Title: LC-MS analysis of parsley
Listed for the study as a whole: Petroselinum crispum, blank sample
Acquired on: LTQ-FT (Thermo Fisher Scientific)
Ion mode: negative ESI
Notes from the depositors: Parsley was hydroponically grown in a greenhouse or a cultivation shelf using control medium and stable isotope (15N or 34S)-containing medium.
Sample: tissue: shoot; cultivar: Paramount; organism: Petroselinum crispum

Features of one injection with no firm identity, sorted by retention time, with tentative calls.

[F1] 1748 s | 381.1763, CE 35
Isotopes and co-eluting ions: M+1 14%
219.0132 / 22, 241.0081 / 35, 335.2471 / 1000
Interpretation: Best ion formula, uncertain: C16H29O10-. This scan alone may not settle the call. Some main peaks are unassigned, so the spectrum may be mixed.

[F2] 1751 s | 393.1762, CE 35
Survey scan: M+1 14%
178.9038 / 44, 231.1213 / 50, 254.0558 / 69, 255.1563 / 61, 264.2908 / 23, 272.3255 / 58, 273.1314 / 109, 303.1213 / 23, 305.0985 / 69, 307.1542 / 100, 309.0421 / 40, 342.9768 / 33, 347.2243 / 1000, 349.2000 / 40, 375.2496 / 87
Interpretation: Best ion formula, uncertain: C17H29O10-. This scan alone may not settle the call. Some main peaks are unassigned, so the spectrum may be mixed.

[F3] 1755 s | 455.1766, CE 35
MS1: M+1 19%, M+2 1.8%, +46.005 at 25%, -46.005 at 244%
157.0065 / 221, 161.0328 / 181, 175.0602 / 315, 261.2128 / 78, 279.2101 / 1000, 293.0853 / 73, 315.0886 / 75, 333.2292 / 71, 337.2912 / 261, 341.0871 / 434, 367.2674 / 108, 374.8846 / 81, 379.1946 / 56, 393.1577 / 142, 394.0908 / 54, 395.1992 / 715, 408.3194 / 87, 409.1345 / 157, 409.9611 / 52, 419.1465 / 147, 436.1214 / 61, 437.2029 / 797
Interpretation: Best ion formula, uncertain: C18H31O13-. Another ion of the same compound would help confirm this. Some main peaks are unassigned, so the spectrum may be mixed.

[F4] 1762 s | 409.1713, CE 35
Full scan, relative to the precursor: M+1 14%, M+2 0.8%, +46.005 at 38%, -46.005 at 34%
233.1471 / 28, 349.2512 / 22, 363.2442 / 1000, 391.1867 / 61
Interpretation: The ion is C17H29O11-. This scan alone may not settle the call. Some main peaks are unassigned, so the spectrum may be mixed.

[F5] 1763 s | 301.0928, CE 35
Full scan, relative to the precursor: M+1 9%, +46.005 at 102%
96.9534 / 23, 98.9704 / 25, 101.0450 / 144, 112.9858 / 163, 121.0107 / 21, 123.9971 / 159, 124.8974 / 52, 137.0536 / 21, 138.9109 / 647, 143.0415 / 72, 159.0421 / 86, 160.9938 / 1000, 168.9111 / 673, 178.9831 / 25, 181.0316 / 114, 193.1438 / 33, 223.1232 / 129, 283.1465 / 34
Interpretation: Best ion formula, uncertain: C13H17O8-. This scan alone may not settle the call. Some main peaks are unassigned, so the spectrum may be mixed.

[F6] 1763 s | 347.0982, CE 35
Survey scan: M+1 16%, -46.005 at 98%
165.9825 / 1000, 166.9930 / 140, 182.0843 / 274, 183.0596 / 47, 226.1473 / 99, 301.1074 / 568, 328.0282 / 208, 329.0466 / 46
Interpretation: Best ion formula, uncertain: C14H19O10-. Another ion of the same compound would help confirm this. Some main peaks are unassigned, so the spectrum may be mixed.

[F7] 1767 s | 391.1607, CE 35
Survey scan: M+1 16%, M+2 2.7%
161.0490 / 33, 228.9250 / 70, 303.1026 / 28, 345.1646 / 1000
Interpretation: Best ion formula, uncertain: C17H27O10-. Another ion of the same compound would help confirm this. Some main peaks are unassigned, so the spectrum may be mixed.

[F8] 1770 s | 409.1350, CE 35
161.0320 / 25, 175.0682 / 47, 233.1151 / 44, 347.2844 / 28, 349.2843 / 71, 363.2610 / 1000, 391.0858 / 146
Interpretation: Best ion formula, uncertain: C16H25O12-. Another ion of the same compound would help confirm this. Some main peaks are unassigned, so the spectrum may be mixed. The spectrum may be mixed.

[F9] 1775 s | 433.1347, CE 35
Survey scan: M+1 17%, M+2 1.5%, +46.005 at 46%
124.0674 / 24, 138.9390 / 139, 158.9470 / 32, 161.0042 / 260, 180.9454 / 39, 192.9698 / 32, 223.0692 / 28, 283.2121 / 27, 292.9632 / 21, 301.0929 / 1000 "C13H17O8-", 304.0531 / 34, 306.1156 / 94, 307.1524 / 47, 395.2095 / 41, 396.2521 / 28, 415.2014 / 22
Interpretation: Best ion formula, uncertain: C18H25O12-.

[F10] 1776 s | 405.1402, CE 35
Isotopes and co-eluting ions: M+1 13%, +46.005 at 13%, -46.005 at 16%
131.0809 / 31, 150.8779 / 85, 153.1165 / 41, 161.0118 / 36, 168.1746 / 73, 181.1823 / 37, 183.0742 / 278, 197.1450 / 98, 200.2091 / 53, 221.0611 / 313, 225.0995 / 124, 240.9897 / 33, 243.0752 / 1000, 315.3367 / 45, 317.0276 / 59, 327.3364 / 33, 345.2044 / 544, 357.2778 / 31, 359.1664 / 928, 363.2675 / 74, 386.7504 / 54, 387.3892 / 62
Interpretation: Best ion formula, uncertain: C17H25O11-. This scan alone may not settle the call. Some main peaks are unassigned, so the spectrum may be mixed.

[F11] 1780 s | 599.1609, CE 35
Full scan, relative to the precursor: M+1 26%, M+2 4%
270.9891 / 23, 299.0728 / 1000 "C20H11O3-", 301.1767 / 22, 391.3094 / 43, 433.1053 / 31, 553.0436 / 91, 555.3008 / 28, 581.2237 / 53
Interpretation: Best ion formula, uncertain: C26H31O16-. This scan alone may not settle the call.

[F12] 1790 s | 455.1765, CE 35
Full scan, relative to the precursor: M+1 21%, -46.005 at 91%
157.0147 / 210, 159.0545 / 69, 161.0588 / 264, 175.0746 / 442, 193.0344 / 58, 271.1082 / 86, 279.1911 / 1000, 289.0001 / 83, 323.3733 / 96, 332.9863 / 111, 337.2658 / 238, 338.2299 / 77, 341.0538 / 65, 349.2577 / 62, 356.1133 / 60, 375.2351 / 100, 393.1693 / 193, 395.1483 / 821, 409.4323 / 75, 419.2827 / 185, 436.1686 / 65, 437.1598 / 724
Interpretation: Best ion formula, uncertain: C18H31O13-. Some main peaks are unassigned, so the spectrum may be mixed.

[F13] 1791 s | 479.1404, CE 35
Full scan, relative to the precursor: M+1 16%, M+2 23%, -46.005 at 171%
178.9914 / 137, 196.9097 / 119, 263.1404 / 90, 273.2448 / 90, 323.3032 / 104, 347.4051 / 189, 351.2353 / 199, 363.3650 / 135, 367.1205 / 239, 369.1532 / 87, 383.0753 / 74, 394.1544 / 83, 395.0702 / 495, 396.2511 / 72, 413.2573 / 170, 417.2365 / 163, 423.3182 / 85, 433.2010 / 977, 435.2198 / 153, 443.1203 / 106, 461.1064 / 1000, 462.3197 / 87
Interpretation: Best ion formula, uncertain: C19H27O14-. Another ion of the same compound would help confirm this. Some main peaks are unassigned, so the spectrum may be mixed.

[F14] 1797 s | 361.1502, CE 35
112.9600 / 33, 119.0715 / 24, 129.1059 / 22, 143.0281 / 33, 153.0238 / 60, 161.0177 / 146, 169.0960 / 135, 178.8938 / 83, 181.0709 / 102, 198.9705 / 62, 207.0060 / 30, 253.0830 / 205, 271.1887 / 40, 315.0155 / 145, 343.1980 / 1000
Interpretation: Best ion formula, uncertain: C16H25O9-. Another ion of the same compound would help confirm this. Some main peaks are unassigned, so the spectrum may be mixed. The spectrum may be mixed.

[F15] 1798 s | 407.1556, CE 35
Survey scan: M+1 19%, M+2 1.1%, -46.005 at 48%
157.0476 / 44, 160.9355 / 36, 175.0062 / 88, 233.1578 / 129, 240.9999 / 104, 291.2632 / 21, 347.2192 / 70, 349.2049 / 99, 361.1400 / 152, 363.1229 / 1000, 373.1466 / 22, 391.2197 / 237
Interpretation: Best ion formula, uncertain: C17H27O11-. This scan alone may not settle the call. Some main peaks are unassigned, so the spectrum may be mixed.

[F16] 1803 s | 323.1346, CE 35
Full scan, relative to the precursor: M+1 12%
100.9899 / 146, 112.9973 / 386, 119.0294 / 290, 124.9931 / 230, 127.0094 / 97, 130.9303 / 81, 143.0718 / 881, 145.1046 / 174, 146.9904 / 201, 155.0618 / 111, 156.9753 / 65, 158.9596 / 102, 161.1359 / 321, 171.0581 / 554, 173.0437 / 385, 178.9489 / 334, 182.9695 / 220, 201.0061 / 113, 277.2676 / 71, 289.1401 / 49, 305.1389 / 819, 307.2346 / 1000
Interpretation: Best ion formula, uncertain: C13H23O9-. Some main peaks are unassigned, so the spectrum may be mixed.

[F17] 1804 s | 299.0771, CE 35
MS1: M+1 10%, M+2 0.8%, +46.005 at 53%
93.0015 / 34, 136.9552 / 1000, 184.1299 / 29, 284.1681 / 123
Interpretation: Best ion formula, uncertain: C13H15O8-. This scan alone may not settle the call. Some main peaks are unassigned, so the spectrum may be mixed.

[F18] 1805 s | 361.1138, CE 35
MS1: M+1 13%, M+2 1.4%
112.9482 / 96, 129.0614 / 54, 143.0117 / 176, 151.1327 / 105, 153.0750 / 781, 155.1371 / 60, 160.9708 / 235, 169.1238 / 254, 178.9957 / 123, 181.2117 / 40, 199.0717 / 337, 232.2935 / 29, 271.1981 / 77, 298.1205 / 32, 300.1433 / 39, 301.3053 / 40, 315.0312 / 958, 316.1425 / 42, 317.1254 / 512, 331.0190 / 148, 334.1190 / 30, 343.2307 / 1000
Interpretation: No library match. No confident formula. Precursor loses CO2 to 317.1254.

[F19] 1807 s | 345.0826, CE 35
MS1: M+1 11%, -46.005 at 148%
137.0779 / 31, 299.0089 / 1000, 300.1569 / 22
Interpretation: Best ion formula, uncertain: C14H17O10-. Another ion of the same compound would help confirm this. Some main peaks are unassigned, so the spectrum may be mixed.

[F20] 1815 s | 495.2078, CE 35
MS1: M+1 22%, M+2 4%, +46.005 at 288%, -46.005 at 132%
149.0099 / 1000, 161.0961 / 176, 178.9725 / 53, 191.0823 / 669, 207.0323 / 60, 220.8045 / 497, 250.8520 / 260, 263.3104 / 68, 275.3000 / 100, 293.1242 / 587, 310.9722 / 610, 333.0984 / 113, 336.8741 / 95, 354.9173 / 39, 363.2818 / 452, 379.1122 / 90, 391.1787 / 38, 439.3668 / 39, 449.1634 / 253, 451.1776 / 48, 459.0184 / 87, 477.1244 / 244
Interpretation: Best ion formula, uncertain: C21H35O13-. Another ion of the same compound would help confirm this. Some main peaks are unassigned, so the spectrum may be mixed.

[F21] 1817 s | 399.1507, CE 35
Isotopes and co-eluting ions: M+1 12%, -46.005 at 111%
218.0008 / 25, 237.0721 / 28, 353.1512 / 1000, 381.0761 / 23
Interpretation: Best ion formula, uncertain: C15H27O12-.

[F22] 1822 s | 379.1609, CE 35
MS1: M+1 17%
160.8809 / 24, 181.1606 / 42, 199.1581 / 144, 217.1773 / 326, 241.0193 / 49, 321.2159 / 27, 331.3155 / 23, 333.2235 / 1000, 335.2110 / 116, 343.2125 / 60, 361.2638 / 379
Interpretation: The ion is C16H27O10-. This scan alone may not settle the call. Some main peaks are unassigned, so the spectrum may be mixed.
